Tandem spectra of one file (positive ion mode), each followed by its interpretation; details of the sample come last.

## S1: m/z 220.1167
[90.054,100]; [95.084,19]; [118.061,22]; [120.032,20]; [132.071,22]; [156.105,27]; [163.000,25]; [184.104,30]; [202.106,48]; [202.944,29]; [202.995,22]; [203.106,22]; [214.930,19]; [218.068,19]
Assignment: Precursor loses H2O to 202.106. Small ions: 90.054 C3H8NO2+. No confident formula. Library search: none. Observed at 0.8 min.

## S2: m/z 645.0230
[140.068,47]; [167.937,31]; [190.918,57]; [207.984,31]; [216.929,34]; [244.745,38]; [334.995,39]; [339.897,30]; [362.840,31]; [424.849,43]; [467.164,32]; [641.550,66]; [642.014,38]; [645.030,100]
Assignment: Likely inorganic or metal-containing ion. Estimated probability 0.65. Observed at 1.4 min.

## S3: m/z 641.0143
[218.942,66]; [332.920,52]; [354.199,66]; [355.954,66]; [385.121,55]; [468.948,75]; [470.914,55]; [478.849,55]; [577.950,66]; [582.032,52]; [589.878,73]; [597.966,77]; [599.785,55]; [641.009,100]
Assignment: Likely inorganic or metal-containing ion. Estimated probability 0.65. Observed at 1.6 min.

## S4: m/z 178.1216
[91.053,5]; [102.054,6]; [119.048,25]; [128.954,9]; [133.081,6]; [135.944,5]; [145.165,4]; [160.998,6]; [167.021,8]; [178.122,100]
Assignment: Composition C11H16NO+; not identified further. This scan alone may not settle the call. Observed at 1.8 min.

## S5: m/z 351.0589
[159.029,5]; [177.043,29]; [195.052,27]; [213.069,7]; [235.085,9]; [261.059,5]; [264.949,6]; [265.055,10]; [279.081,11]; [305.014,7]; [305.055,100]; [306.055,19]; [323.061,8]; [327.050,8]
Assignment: Best ion formula, uncertain: C16H12N2NaO6+. This ion alone may not settle the call. Observed at 1.8 min.

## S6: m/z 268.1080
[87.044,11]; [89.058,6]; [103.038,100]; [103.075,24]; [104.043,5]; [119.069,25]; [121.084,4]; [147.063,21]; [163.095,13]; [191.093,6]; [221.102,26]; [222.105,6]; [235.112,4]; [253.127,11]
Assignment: Small ions: 87.044 C4H7O2+. Ranked ion formulas (unconfirmed): C15H14N3O2+ 0.76. If right, neutral C15H13N3O2, [M+H]+. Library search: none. Observed at 1.8 min.

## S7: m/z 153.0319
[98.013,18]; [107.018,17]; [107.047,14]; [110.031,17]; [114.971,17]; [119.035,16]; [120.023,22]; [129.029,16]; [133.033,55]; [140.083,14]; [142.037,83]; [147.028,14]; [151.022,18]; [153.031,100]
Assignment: No confident formula. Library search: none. Observed at 1.8 min.

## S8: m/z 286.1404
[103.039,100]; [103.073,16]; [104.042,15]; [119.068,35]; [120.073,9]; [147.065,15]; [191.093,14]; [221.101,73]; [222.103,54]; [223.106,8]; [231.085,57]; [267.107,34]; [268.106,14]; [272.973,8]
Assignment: Small ions: 103.039 C4H7O3+. No confident formula. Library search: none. Observed at 1.8 min.

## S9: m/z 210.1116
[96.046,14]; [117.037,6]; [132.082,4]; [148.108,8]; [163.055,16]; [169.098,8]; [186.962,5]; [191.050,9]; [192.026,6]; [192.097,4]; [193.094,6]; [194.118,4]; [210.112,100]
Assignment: Best ion formula, uncertain: C11H16NO3+. This scan alone may not settle the call. Observed at 2.0 min.

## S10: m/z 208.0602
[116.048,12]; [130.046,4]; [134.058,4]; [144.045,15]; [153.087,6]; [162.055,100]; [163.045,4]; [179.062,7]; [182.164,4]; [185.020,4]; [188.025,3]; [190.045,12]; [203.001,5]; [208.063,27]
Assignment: Likely formula C10H9NO4 ([M+H]+, ion C10H10NO4+). This scan alone may not settle the call. Estimated probability 0.91. Observed at 2.0 min.
Peak formulas, by exact mass: 162.055 = C9H8NO2+ (loss of CH2O2) | 144.045 = C9H6NO+ (loss of CH2O2 + H2O)
Chance of each structure for C10H9NO4 [M+H]+: 2-(6-hydroxy-2-oxo-1,3-dihydroindol-3-yl)acetic acid, O=C(O)CC1C(=O)Nc2cc(O)ccc21: 0.07 | 2-(7-hydroxy-2-oxo-1,3-dihydroindol-3-yl)acetic acid, O=C(O)CC1C(=O)Nc2c(O)cccc21: 0.06 | 2-(5-hydroxy-2-oxo-1,3-dihydroindol-3-yl)acetic acid, O=C(O)CC1C(=O)Nc2ccc(O)cc21 (in silico): 0.04 | something else: 0.83

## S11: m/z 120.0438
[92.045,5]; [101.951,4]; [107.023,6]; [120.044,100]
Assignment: Composition C7H6NO+; not identified further. This scan alone may not settle the call. Observed at 2.1 min.

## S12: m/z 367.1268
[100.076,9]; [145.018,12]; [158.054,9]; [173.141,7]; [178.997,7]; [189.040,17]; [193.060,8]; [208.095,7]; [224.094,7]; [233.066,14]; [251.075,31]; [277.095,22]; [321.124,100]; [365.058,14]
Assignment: Best ion formula, uncertain: C20H19N2O5+. This scan alone may not settle the call. Estimated probability 0.82. Observed at 2.1 min.
Peak formulas, by exact mass: 321.124 = C19H17N2O3+ (loss of CH2O2) | 277.095 = C17H13N2O2+ (loss of C3H6O3) | 193.060 = C9H9N2O3+ | 100.076 = C5H10NO+

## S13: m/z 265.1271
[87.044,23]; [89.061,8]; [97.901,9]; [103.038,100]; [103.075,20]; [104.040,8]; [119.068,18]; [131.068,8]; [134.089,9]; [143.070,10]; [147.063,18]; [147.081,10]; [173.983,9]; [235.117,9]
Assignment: Best ion formula, uncertain: C11H21O7+. May be an in-source fragment. Estimated probability 0.64. Observed at 2.2 min.
Peak formulas, by exact mass: 235.117 = C10H19O6+ (loss of CH2O) | 147.081 = C10H11O+ | 143.070 = C7H11O3+ | 103.075 = C5H11O2+ | 103.038 = C4H7O3+ | 87.044 = C4H7O2+

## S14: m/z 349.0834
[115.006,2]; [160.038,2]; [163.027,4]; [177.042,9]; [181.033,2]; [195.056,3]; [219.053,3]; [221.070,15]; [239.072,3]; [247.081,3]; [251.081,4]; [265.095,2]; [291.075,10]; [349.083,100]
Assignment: Likely metal adduct ion. Estimated probability 0.53. Observed at 2.2 min.

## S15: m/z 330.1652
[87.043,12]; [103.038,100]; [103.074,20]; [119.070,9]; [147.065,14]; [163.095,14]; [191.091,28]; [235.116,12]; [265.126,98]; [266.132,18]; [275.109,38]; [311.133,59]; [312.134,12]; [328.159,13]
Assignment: Small ions: 119.070 C5H11O3+, 103.038 C4H7O3+, 87.043 C4H7O2+. No confident formula. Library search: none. Observed at 2.2 min.

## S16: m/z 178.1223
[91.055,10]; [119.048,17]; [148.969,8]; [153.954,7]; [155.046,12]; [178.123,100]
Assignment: Composition C11H16NO+; not identified further. Observed at 2.3 min.

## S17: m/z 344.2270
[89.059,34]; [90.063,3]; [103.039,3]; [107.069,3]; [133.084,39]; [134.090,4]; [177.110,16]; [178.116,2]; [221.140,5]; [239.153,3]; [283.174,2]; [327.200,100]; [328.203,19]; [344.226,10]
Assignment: Likely heptaethylene glycol, OCCOCCOCCOCCOCCOCCOCCO (C14H30O8, [M+NH4]+). Class: Organooxygen compounds. This scan alone may not settle the call. Estimated probability 0.89. Observed at 2.4 min.
Peak formulas, by exact mass: 344.226 = C14H34NO8+ (precursor) | 327.200 = C14H31O8+ (loss of NH3) | 89.059 = C4H9O2+
Chance of each structure for C14H30O8 [M+NH4]+: heptaethylene glycol, OCCOCCOCCOCCOCCOCCOCCO: 0.89 | something else: 0.11

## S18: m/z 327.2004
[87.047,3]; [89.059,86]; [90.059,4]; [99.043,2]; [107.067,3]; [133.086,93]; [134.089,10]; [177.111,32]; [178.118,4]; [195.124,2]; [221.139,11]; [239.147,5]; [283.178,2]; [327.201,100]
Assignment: C14H30O8, seen as [M+H]+; assigned to heptaethylene glycol, OCCOCCOCCOCCOCCOCCOCCO. This scan alone may not settle the call. Estimated probability 0.93. Observed at 2.4 min.
Peak formulas, by exact mass: 327.201 = C14H31O8+ (precursor) | 239.147 = C10H23O6+ (loss of C4H8O2) | 133.086 = C6H13O3+ | 89.059 = C4H9O2+
Chance of each structure for C14H30O8 [M+H]+: heptaethylene glycol, OCCOCCOCCOCCOCCOCCOCCO: 0.93 | something else: 0.07

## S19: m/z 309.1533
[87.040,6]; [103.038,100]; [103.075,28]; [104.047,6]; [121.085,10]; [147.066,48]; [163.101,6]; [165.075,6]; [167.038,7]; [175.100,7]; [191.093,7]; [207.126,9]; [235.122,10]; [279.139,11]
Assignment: Best ion formula, uncertain: C13H25O8+. This scan alone may not settle the call. Estimated probability 0.73. Observed at 2.4 min.
Peak formulas, by exact mass: 165.075 = C6H13O5+ | 103.075 = C5H11O2+ | 103.038 = C4H7O3+

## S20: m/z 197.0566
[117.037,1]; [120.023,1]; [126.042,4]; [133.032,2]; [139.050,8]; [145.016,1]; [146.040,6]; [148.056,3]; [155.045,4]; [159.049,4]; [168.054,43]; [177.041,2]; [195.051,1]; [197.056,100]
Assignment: Best ion formula, uncertain: C11H10NaO2+. This ion alone may not settle the call. Estimated probability 0.68. Observed at 2.4 min.
Peak formulas, by exact mass: 168.054 = C10H9NaO+•

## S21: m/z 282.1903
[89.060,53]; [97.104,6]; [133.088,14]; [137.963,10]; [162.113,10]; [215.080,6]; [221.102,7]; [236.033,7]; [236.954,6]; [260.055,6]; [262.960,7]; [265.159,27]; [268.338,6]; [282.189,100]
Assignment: Best ion formula, uncertain: C12H28NO6+. Observed at 2.4 min.

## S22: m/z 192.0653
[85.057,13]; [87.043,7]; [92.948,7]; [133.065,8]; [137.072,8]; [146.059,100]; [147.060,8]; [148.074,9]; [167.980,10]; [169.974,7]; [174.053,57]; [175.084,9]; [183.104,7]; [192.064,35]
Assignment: Likely (2-oxo-2,3-dihydro-1H-indol-3-yl)acetic acid, O=C(O)CC1C(O)=Nc2ccccc21 (C10H9NO3, [M+H]+). Class: Indoles and derivatives. This scan alone may not settle the call. Estimated probability 0.73. Observed at 2.4 min.
Peak formulas, by exact mass: 192.064 = C10H10NO3+ (precursor) | 146.059 = C9H8NO+ (loss of CH2O2) | 133.065 = C9H9O+ (loss of CHNO2) | 87.043 = C4H7O2+
Chance of each structure for C10H9NO3 [M+H]+: (2-oxo-2,3-dihydro-1H-indol-3-yl)acetic acid, O=C(O)CC1C(O)=Nc2ccccc21: 0.73 | 4-hydroxy-1,2-dihydroquinoline-2-carboxylic acid, O=C(O)C1C=C(O)c2ccccc2N1: 0.03 | something else: 0.24

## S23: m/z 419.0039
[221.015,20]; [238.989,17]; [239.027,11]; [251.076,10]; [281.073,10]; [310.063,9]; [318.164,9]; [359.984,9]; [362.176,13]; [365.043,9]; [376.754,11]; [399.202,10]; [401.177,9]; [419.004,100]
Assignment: Best ion formula, uncertain: C12H19Cl3NaO8+. This scan alone may not settle the call. Observed at 2.4 min.

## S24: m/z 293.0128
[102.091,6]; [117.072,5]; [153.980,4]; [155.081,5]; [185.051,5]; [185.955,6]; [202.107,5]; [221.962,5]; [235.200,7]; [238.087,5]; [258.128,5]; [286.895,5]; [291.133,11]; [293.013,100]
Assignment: Best ion formula, uncertain: C9H10N4NaO2S2+. This scan alone may not settle the call. Observed at 2.5 min.

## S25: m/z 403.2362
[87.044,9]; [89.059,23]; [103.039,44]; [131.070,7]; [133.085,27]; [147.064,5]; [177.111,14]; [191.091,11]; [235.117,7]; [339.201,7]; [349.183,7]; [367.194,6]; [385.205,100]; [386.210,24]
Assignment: Probably not a sample metabolite as such: magnesium adduct ion, MgC14H36N4O6Na+. Estimated probability 0.73. Observed at 2.5 min.

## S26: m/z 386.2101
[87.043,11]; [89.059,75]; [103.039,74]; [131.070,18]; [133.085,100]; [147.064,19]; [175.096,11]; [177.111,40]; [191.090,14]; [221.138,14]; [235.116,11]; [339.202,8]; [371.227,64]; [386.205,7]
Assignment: Probably not a sample metabolite as such: magnesium adduct ion, MgC13H34N2O9+. Estimated probability 0.74. Observed at 2.5 min.

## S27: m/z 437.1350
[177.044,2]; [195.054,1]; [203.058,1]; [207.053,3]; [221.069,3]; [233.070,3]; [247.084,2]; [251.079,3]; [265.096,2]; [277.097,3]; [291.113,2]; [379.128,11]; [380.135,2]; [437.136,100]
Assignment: Likely metal adduct ion. Estimated probability 0.59. Observed at 2.5 min.

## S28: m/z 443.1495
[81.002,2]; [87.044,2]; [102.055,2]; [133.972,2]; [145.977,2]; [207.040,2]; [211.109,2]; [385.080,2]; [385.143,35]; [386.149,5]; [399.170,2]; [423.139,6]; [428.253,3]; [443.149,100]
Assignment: Small ions: 102.055 C4H8NO2+, 87.044 C4H7O2+. No confident formula. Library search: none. Observed at 2.6 min.

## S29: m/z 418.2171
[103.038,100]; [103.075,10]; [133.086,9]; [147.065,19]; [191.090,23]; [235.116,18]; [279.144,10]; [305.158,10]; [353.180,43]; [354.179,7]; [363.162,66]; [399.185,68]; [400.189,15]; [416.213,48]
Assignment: Small ions: 133.086 C6H13O3+, 103.038 C4H7O3+. No confident formula. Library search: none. Observed at 2.6 min.

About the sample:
Organism or sample type: Homo sapiens
Instrument: maXis impact HD
Study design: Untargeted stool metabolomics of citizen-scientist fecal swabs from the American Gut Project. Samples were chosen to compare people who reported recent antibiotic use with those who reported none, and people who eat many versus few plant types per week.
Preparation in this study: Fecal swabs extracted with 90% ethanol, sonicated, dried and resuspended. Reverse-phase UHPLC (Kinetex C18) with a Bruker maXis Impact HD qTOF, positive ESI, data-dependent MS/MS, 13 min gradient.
Material: stool (fecal swab)
Extract: 90% ethanol-water
Method: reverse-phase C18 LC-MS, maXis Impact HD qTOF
Title: American Gut Phase 1 - Metabolomics
Keywords: human, stool, fecal, metabolome
